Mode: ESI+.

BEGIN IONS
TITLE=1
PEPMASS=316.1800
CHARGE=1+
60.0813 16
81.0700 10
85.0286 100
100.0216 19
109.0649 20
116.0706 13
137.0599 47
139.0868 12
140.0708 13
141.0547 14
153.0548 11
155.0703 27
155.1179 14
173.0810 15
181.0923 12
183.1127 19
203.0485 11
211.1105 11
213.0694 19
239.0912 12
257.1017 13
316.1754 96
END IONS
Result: Low-mass fragments fit 116.0706 C5H10NO2+, 85.0286 C4H5O2+, 81.0700 C6H9+, 60.0813 C3H10N+. Possible markers: 85.0286 (the acylcarnitine marker). No confident formula. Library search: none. Observed at 47 s.

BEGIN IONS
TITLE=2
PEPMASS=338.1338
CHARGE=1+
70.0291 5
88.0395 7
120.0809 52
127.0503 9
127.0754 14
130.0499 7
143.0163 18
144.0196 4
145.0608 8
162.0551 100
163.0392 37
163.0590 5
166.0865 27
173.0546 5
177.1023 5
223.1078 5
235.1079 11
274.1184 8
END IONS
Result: Tentatively Asp-Gly-Phe, NC(CC(=O)O)C(=O)NCC(=O)NC(Cc1ccccc1)C(=O)O or a related isomer (C15H19N3O6, [M+H]+). Observed at 53 s.
Annotated peaks: 70.0291 = C3H4NO+ | 88.0395 = C3H6NO2+ | 120.0809 = C8H10N+ | 127.0503 = C5H7N2O2+ | 127.0754 = C7H11O2+ | 130.0499 = C5H8NO3+ | 145.0608 = C5H9N2O3+ (C10H11NO3 lost) | 162.0551 = C9H8NO2+ (C6H12N2O4 lost) | 163.0392 = C9H7O3+ (C6H13N3O3 lost) | 166.0865 = C9H12NO2+ (C6H8N2O4 lost) | 177.1023 = C10H13N2O+ (C5H7NO5 lost) | 223.1078 = C11H15N2O3+ (C4H5NO3 lost) | 235.1079 = C12H15N2O3+ (C3H5NO3 lost) | 274.1184 = C14H16N3O3+ (CH2O2 + H2O lost)
Chance of each structure for C15H19N3O6 [M+H]+: 0.14 Asp-Gly-Phe, NC(CC(=O)O)C(=O)NCC(=O)NC(Cc1ccccc1)C(=O)O | 0.03 Gly-Asp-Phe, NCC(=O)NC(CC(=O)O)C(=O)NC(Cc1ccccc1)C(=O)O | 0.83 not listed

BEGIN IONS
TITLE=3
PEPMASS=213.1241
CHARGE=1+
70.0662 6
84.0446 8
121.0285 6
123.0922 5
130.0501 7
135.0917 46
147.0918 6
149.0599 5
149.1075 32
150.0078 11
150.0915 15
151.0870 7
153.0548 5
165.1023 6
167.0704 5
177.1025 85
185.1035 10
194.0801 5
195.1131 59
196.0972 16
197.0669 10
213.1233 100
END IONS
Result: Ion C10H17N2O3+, likely [M+H]+ of C10H16N2O3; structure open. A better scan would help confirm this. Observed at 53 s.
Annotated peaks: 70.0662 = C4H8N+ (C6H9NO3 lost) | 84.0446 = C4H6NO+ (C6H11NO2 lost) | 121.0285 = C7H5O2+ (C3H12N2O lost) | 123.0922 = C7H11N2+ (C3H6O3 lost) | 130.0501 = C5H8NO3+ (C5H9N lost) | 135.0917 = C8H11N2+ (C2H6O3 lost) | 147.0918 = C9H11N2+ (CH6O3 lost) | 149.0599 = C9H9O2+ (CH8N2O lost) | 149.1075 = C9H13N2+ (CH2O2 + H2O lost) | 150.0915 = C9H12NO+ (CH5NO2 lost) | 151.0870 = C8H11N2O+ (C2H6O2 lost) | 153.0548 = C8H9O3+ (C2H8N2 lost) | 165.1023 = C9H13N2O+ (CH4O2 lost) | 167.0704 = C9H11O3+ (CH6N2 lost) | 177.1025 = C10H13N2O+ (2 H2O lost) | 195.1131 = C10H15N2O2+ (H2O lost) | 196.0972 = C10H14NO3+ (NH3 lost) | 213.1233 = C10H17N2O3+ (precursor)

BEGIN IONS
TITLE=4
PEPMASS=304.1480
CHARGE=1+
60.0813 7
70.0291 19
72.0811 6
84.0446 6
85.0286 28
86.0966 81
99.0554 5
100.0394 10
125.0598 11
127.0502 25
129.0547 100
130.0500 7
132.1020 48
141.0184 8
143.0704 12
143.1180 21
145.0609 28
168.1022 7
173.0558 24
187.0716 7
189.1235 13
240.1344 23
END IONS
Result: Low-mass fragments fit 100.0394 C4H6NO2+, 99.0554 C4H7N2O+, 86.0966 C5H12N+, 85.0286 C4H5O2+, 84.0446 C4H6NO+, 72.0811 C4H10N+, 70.0291 C3H4NO+, 60.0813 C3H10N+. Possible markers: 86.0966 (leucine or isoleucine immonium), 85.0286 (the acylcarnitine marker). No confident formula. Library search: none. Observed at 49 s.

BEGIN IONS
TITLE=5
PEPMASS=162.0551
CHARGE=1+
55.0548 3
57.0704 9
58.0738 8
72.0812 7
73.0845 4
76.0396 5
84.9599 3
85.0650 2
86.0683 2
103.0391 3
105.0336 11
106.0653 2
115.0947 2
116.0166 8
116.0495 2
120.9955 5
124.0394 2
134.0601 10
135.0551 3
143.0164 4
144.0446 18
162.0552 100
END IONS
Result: Composition C9H8NO2+; not identified further. Observed at 51 s.

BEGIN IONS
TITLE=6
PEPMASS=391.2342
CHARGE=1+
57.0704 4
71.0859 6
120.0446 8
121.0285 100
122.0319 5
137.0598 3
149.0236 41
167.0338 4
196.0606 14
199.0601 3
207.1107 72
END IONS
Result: Tentative composition C18H32N4NaO4+. Observed at 49 s.
Annotated peaks: 57.0704 = C4H9+ | 71.0859 = C5H11+ | 120.0446 = C7H6NO+ | 121.0285 = C7H5O2+ | 149.0236 = C8H5O3+ | 196.0606 = C9H10NO4+ (C9H22N3Na lost) | 207.1107 = C9H16N2NaO2+ (C9H16N2O2 lost)

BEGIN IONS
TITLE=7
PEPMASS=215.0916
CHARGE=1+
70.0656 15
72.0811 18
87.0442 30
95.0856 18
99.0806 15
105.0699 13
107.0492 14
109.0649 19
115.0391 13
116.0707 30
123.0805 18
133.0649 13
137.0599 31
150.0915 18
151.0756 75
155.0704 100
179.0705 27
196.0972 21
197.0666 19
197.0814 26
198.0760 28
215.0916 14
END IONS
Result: Precursor loses H2O to 197.0814, 2 H2O to 179.0705, C2H4O2 to 155.0704, CH2O2 + H2O to 151.0756. Low-mass fragments fit 115.0391 C5H7O3+, 105.0699 C8H9+, 95.0856 C7H11+, 87.0442 C4H7O2+, 72.0811 C4H10N+, 70.0656 C4H8N+. Possible markers: 70.0656 (proline immonium). No confident formula. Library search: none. Observed at 54 s.

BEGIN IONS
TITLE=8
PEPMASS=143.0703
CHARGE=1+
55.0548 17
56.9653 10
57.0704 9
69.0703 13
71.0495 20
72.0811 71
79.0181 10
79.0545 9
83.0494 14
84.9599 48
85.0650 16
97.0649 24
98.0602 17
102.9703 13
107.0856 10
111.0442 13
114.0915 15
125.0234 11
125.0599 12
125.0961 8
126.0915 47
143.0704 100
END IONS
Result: Tentative composition C7H11O3+. Observed at 53 s.

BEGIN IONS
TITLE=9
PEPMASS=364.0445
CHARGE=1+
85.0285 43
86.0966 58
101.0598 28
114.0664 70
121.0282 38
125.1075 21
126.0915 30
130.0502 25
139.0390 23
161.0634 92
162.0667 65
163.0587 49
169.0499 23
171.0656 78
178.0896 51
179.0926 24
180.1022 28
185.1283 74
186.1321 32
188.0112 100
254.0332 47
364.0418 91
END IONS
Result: Precursor loses C6H8O6 to 188.0112. Low-mass fragments fit 130.0502 C5H8NO3+, 125.1075 C7H13N2+, 86.0966 C5H12N+, 85.0285 C4H5O2+. Possible markers: 86.0966 (leucine or isoleucine immonium). Tentative formulas, best first: C11H14N3O9S+, score 0.43. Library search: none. Observed at 44 s.

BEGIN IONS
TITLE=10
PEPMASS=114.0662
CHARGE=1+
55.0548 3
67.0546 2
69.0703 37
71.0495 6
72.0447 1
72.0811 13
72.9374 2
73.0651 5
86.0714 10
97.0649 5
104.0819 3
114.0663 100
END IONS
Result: Tentative composition C4H8N3O+. A better scan would help confirm this. Observed at 45 s.

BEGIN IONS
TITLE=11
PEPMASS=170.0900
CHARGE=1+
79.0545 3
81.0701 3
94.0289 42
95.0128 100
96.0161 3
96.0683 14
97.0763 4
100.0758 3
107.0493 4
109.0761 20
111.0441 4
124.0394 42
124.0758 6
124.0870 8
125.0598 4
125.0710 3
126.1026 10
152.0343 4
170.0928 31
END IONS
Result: Ion C7H12N3O2+, likely [M+H]+ of C7H11N3O2; structure open. Observed at 43 s.
Annotated peaks: 94.0289 = C5H4NO+ (C2H8N2O lost) | 95.0128 = C5H3O2+ (C2H9N3 lost) | 97.0763 = C5H9N2+ (C2H3NO2 lost) | 109.0761 = C6H9N2+ (CH3NO2 lost) | 124.0394 = C6H6NO2+ (CH6N2 lost) | 124.0870 = C6H10N3+ (CH2O2 lost) | 126.1026 = C6H12N3+ (CO2 lost) | 170.0928 = C7H12N3O2+ (precursor)

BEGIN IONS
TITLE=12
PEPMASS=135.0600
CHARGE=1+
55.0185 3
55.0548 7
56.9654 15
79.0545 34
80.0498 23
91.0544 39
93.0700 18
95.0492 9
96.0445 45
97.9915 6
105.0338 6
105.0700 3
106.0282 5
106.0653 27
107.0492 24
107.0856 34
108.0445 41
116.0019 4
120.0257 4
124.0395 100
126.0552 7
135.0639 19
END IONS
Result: Low-mass fragments fit 55.0548 C4H7+. No confident formula. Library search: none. Observed at 55 s.

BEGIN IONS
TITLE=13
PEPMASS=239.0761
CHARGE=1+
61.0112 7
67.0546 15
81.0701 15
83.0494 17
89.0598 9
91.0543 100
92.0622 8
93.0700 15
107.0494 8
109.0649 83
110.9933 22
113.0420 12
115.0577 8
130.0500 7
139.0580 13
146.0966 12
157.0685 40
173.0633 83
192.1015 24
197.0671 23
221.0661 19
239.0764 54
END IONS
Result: Tentative composition C8H15O8+. This ion alone may not settle the call. Observed at 48 s.
Annotated peaks: 67.0546 = C5H7+ (C3H8O8 lost) | 81.0701 = C6H9+ (C2H6O8 lost) | 83.0494 = C5H7O+ (C3H8O7 lost) | 89.0598 = C4H9O2+ (C4H6O6 lost) | 91.0543 = C7H7+ (CH8O8 lost) | 93.0700 = C7H9+ (CH6O8 lost) | 107.0494 = C7H7O+ (CH8O7 lost) | 109.0649 = C7H9O+ (CH6O7 lost) | 110.9933 = CH3O6+ (C7H12O2 lost) | 221.0661 = C8H13O7+ (H2O lost) | 239.0764 = C8H15O8+ (precursor)

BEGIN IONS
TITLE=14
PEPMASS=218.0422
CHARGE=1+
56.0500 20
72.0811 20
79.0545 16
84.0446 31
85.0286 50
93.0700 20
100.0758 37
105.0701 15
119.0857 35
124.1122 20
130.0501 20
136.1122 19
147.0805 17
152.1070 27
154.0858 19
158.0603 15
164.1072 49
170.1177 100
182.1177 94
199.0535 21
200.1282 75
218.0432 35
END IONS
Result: Low-mass fragments fit 130.0501 C5H8NO3+, 93.0700 C7H9+, 85.0286 C4H5O2+, 84.0446 C4H6NO+, 79.0545 C6H7+, 56.0500 C3H6N+. Possible markers: 84.0446 (glutamate or glutamine fragment). No confident formula. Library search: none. Observed at 45 s.

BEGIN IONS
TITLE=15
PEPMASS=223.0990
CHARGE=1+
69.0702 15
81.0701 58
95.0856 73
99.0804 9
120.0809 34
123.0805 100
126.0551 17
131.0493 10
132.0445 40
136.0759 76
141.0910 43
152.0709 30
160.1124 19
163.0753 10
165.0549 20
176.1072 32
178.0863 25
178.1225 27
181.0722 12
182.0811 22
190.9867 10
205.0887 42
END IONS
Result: Precursor loses H2O to 205.0887. Low-mass fragments fit 160.1124 C11H14N+, 120.0809 C8H10N+, 95.0856 C7H11+, 81.0701 C6H9+, 69.0702 C5H9+. Possible markers: 120.0809 (phenylalanine immonium). No confident formula. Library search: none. Observed at 54 s.

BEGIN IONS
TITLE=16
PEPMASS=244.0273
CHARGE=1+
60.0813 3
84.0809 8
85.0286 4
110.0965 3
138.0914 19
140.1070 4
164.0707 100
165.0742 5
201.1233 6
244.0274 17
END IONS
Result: Precursor loses SO3 to 164.0707. Tentative formulas, best first: C9H10NO5S+, score 0.62. If right, neutral C9H9NO5S, [M+H]+. Under C9H10NO5S+: fragment formulas: 164.0707 C9H10NO2+, 85.0286 C4H5O2+. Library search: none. Observed at 47 s.

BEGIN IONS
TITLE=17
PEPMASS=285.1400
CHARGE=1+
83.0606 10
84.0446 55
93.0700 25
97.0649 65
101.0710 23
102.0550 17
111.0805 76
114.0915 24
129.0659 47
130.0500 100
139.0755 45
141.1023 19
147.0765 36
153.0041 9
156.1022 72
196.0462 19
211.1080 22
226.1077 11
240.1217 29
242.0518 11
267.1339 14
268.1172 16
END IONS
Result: Low-mass fragments fit 156.1022 C8H14NO2+, 147.0765 C5H11N2O3+, 129.0659 C5H9N2O2+, 102.0550 C4H8NO2+, 101.0710 C4H9N2O+, 93.0700 C7H9+, 84.0446 C4H6NO+, 83.0606 C4H7N2+. Possible markers: 84.0446 (glutamate or glutamine fragment). No confident formula. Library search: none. Observed at 57 s.

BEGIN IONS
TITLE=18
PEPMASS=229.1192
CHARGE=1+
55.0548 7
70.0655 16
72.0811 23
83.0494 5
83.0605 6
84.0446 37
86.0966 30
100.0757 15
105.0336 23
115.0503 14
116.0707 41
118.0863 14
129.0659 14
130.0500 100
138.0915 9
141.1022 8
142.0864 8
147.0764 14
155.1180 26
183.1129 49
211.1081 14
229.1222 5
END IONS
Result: Tentative composition C10H17N2O4+. A better scan would help confirm this. Observed at 50 s.
Annotated peaks: 55.0548 = C4H7+ (C6H10N2O4 lost) | 70.0655 = C4H8N+ (C6H9NO4 lost) | 72.0811 = C4H10N+ (C6H7NO4 lost) | 83.0494 = C5H7O+ (C5H10N2O3 lost) | 83.0605 = C4H7N2+ (C6H10O4 lost) | 84.0446 = C4H6NO+ (C6H11NO3 lost) | 86.0966 = C5H12N+ (C5H5NO4 lost) | 100.0757 = C5H10NO+ (C5H7NO3 lost) | 105.0336 = C7H5O+ (C3H12N2O3 lost) | 115.0503 = C4H7N2O2+ (C6H10O2 lost) | 116.0707 = C5H10NO2+ (C5H7NO2 lost) | 118.0863 = C5H12NO2+ (C5H5NO2 lost) | 129.0659 = C5H9N2O2+ (C5H8O2 lost) | 130.0500 = C5H8NO3+ (C5H9NO lost) | 138.0915 = C8H12NO+ (C2H5NO3 lost) | 141.1022 = C7H13N2O+ (C3H4O3 lost) | 142.0864 = C7H12NO2+ (C3H5NO2 lost) | 147.0764 = C5H11N2O3+ (C5H6O lost) | 155.1180 = C8H15N2O+ (C2H2O3 lost) | 183.1129 = C9H15N2O2+ (CH2O2 lost) | 211.1081 = C10H15N2O3+ (H2O lost)

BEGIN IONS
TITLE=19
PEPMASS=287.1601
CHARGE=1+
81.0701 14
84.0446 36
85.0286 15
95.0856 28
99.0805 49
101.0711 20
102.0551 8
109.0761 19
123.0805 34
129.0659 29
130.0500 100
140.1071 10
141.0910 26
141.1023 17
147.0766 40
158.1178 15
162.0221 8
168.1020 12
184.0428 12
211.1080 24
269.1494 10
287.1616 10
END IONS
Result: Ion C13H23N2O5+, likely [M+H]+ of C13H22N2O5; structure open. Class: Carboxylic acids and derivatives. Observed at 48 s.
Annotated peaks: 81.0701 = C6H9+ | 84.0446 = C4H6NO+ | 85.0286 = C4H5O2+ | 95.0856 = C7H11+ (C6H12N2O5 lost) | 99.0805 = C6H11O+ (C7H12N2O4 lost) | 101.0711 = C4H9N2O+ (C9H14O4 lost) | 102.0551 = C4H8NO2+ (C9H15NO3 lost) | 109.0761 = C6H9N2+ (C7H14O5 lost) | 123.0805 = C8H11O+ (C5H12N2O4 lost) | 129.0659 = C5H9N2O2+ (C8H14O3 lost) | 130.0500 = C5H8NO3+ (C8H15NO2 lost) | 140.1071 = C8H14NO+ (C5H9NO4 lost) | 141.0910 = C8H13O2+ (C5H10N2O3 lost) | 141.1023 = C7H13N2O+ (C6H10O4 lost) | 147.0766 = C5H11N2O3+ (C8H12O2 lost) | 158.1178 = C8H16NO2+ (C5H7NO3 lost) | 168.1020 = C9H14NO2+ (C4H9NO3 lost) | 211.1080 = C10H15N2O3+ (C3H8O2 lost) | 269.1494 = C13H21N2O4+ (H2O lost) | 287.1616 = C13H23N2O5+ (precursor)

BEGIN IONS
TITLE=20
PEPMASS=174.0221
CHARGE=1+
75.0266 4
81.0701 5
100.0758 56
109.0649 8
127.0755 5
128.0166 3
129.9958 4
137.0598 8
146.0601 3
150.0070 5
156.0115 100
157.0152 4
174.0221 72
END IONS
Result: Ion C6H8NO3S+, likely [M+H]+ of C6H7NO3S; structure open. Observed at 52 s.
Annotated peaks: 75.0266 = C3H7S+ (C3HNO3 lost) | 156.0115 = C6H6NO2S+ (H2O lost) | 174.0221 = C6H8NO3S+ (precursor)

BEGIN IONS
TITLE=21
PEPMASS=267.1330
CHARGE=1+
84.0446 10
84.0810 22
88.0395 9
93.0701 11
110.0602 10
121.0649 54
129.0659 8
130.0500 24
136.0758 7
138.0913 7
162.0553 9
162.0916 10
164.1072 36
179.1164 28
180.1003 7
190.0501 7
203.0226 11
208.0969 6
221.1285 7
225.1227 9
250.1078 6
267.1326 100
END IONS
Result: Ion C13H19N2O4+, likely [M+H]+ of C13H18N2O4; structure open. Class: Carboxylic acids and derivatives. Observed at 55 s.
Annotated peaks: 84.0446 = C4H6NO+ (C9H13NO3 lost) | 84.0810 = C5H10N+ (C8H9NO4 lost) | 88.0395 = C3H6NO2+ (C10H13NO2 lost) | 93.0701 = C7H9+ (C6H10N2O4 lost) | 110.0602 = C6H8NO+ (C7H11NO3 lost) | 121.0649 = C8H9O+ (C5H10N2O3 lost) | 129.0659 = C5H9N2O2+ (C8H10O2 lost) | 130.0500 = C5H8NO3+ (C8H11NO lost) | 136.0758 = C8H10NO+ (C5H9NO3 lost) | 138.0913 = C8H12NO+ (C5H7NO3 lost) | 162.0553 = C9H8NO2+ (C4H11NO2 lost) | 162.0916 = C10H12NO+ (C3H7NO3 lost) | 164.1072 = C10H14NO+ (C3H5NO3 lost) | 190.0501 = C10H8NO3+ (C3H11NO lost) | 208.0969 = C11H14NO3+ (C2H5NO lost) | 221.1285 = C12H17N2O2+ (CH2O2 lost) | 225.1227 = C11H17N2O3+ (C2H2O lost) | 250.1078 = C13H16NO4+ (NH3 lost) | 267.1326 = C13H19N2O4+ (precursor)

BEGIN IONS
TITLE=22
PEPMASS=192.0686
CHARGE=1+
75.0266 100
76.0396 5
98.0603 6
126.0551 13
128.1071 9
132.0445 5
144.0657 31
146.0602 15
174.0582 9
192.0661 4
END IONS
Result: Tentatively N-acetyl-dl-methionine, CSCCC(NC(C)=O)C(=O)O (C7H13NO3S, [M+H]+). Class: Carboxylic acids and derivatives. A better scan would help confirm this. Observed at 56 s.
Annotated peaks: 75.0266 = C3H7S+ (C4H7NO3 lost) | 76.0396 = C2H6NO2+ (C5H8OS lost) | 98.0603 = C5H8NO+ (C2H6O2S lost) | 126.0551 = C6H8NO2+ (CH6OS lost) | 128.1071 = C7H14NO+ (O2S lost) | 144.0657 = C6H10NO3+ (CH4S lost) | 174.0582 = C7H12NO2S+ (H2O lost)
Chance of each structure for C7H13NO3S [M+H]+: 0.69 N-acetyl-dl-methionine, CSCCC(NC(C)=O)C(=O)O | 0.31 not listed

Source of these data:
Species: Homo sapiens
Mass spectrometer: Q Exactive
Study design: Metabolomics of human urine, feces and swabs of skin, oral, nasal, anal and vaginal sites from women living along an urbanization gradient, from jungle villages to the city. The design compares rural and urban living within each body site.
Sample: clinical group: healthy; material: urine; method: C18 positive ESI, Q Exactive; extract: methanol
Data set: Amerindians UrbanizationGradient
